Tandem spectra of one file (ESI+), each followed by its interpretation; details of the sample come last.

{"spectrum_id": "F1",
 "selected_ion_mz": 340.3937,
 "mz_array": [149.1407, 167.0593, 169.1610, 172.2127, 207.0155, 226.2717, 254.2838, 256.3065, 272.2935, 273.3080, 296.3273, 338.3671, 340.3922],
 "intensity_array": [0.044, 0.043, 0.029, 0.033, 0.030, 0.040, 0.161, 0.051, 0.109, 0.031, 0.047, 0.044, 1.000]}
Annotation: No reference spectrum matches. Formula: undetermined. Elutes at 624 s.

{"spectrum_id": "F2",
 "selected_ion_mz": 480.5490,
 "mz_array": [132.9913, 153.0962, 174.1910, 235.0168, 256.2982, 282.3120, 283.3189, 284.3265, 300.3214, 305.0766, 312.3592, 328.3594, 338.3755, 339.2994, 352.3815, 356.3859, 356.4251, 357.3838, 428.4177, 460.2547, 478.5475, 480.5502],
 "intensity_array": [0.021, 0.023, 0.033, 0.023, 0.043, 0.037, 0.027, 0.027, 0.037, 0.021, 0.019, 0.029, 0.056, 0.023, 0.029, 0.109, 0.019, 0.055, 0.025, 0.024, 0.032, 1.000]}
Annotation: Best ion formula, uncertain: C33H70N+. This scan alone may not settle the call. Elutes at 641 s.

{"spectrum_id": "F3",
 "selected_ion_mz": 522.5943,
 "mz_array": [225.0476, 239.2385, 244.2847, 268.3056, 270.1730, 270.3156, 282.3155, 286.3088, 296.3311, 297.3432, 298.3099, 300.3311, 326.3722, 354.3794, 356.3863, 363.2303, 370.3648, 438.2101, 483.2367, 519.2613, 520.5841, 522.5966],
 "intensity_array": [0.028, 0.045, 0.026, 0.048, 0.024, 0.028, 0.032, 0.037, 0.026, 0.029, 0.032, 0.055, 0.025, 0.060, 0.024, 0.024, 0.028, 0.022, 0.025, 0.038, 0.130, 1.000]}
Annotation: Best ion formula, uncertain: C36H76N+. Elutes at 658 s.

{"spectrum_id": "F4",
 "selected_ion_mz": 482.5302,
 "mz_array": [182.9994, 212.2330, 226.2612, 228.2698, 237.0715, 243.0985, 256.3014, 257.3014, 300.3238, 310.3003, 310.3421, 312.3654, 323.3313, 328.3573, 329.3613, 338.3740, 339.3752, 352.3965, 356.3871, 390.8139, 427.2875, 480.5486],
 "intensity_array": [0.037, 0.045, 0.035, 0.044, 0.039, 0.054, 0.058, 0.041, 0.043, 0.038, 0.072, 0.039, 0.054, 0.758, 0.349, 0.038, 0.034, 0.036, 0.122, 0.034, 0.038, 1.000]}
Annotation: Best ion formula, uncertain: C32H68NO+. Elutes at 702 s.

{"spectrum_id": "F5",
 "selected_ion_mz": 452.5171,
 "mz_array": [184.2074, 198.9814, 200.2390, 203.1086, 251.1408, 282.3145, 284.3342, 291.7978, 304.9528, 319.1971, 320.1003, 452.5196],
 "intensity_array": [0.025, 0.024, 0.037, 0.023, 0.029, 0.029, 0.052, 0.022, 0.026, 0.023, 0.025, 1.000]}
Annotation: Best ion formula, uncertain: C31H66N+. Elutes at 722 s.

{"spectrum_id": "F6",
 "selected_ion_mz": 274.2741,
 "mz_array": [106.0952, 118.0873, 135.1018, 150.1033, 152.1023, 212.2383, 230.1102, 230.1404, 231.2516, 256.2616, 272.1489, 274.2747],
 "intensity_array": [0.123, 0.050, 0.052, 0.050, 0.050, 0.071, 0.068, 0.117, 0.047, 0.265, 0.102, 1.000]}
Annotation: Best ion formula, uncertain: C16H36NO2+. Elutes at 737 s.

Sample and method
Acquired on: impact
Study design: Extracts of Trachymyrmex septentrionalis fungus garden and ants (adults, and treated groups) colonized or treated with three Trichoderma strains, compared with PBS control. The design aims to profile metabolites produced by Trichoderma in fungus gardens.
Run type: blank
Data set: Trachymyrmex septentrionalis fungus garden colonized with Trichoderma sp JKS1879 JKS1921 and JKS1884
